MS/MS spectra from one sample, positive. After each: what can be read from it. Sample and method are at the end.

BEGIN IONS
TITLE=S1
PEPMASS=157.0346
79.020 100 C2H7OS+
85.065 7
99.021 14
106.971 8
112.029 6
121.028 5
125.001 10
128.038 6
134.985 7
135.036 7
135.948 7
138.074 4
142.984 4
143.013 11
146.003 10
END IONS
Ion formula C4H13O2S2+; adduct and structure open. A better scan would help confirm this. Retention time: 0.5 min.

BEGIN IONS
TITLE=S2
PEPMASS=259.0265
85.069 9
97.102 9
131.000 19
132.009 9
143.998 15
146.008 14
149.015 44 C9H6Cl+
152.967 13
166.977 20
167.021 20
174.979 9
181.028 15
184.988 17
187.082 15
195.990 5
203.000 12
203.034 12
205.041 12
212.999 8
214.945 14
215.993 9
217.104 13
223.049 100 C13H7N2O2+
224.056 10
232.019 10
232.972 6
233.006 9
234.956 9
236.952 13
241.058 18
241.954 6
250.057 14
257.253 14
259.023 50
END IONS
Best ion formula, uncertain: C13H8ClN2O2+. Retention time: 1.2 min.

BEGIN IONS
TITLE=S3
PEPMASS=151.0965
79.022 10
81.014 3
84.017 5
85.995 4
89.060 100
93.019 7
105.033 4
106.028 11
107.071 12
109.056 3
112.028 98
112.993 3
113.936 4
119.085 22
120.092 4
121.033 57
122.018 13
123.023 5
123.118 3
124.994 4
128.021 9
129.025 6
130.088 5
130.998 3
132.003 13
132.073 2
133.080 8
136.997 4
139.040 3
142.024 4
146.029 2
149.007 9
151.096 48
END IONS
Likely formula C6H14O4 ([M+H]+, ion C6H15O4+). Retention time: 2.0 min.

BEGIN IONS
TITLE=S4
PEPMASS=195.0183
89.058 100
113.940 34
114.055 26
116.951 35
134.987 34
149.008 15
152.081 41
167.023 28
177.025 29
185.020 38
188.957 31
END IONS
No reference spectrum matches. No confident formula. Neutral losses: CO to 167.023. Retention time: 4.3 min.

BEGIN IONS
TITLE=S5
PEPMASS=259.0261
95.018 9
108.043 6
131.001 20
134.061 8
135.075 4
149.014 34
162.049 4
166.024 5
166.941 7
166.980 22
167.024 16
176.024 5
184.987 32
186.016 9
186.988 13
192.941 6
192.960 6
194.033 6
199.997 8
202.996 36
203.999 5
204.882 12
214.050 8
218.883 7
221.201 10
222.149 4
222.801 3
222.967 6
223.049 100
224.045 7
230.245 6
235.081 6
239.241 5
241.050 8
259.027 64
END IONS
Reads as iron adduct ion (FeC9H15O5+). A better scan would help confirm this. Retention time: 4.5 min.

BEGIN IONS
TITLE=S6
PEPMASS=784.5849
124.997 7
146.980 2
184.043 2
184.073 100 C5H15NO4P+
185.080 3
196.073 2
272.126 3
339.277 3
383.254 3
388.863 2
465.205 2
482.878 2
488.986 3
490.128 2
519.271 3
570.326 2
593.662 3
599.515 4
652.694 3
665.559 3
723.408 2
732.302 3
766.161 4
771.827 3
773.380 2
780.462 2
780.554 4
781.484 3
781.539 7
782.360 3
782.414 3
782.582 7
784.585 37 C44H83NO8P+ (precursor)
END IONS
Likely formula C44H82NO8P ([M+H]+, ion C44H83NO8P+). Likely class: Glycerophospholipids. Retention time: 8.8 min.

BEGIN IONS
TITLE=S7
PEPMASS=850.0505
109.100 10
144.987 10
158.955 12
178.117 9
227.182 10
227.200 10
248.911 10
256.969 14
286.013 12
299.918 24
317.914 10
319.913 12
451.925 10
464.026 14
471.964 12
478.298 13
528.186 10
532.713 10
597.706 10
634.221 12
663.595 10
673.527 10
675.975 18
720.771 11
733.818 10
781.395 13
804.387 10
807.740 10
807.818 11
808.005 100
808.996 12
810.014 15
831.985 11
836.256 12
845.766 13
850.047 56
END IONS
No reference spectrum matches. No confident formula. Neutral losses: C3H6 to 808.005. Retention time: 9.1 min.

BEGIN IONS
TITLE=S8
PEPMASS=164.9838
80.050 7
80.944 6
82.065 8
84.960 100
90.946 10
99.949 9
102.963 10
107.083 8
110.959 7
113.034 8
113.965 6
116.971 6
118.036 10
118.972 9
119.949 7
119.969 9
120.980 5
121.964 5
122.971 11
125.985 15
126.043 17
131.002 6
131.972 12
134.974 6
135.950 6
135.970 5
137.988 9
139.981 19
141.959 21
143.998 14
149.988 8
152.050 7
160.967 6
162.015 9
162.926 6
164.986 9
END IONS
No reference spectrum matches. No confident formula. Retention time: 15.0 min.

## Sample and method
Acquired on: maXis
Run type: blank
Dataset: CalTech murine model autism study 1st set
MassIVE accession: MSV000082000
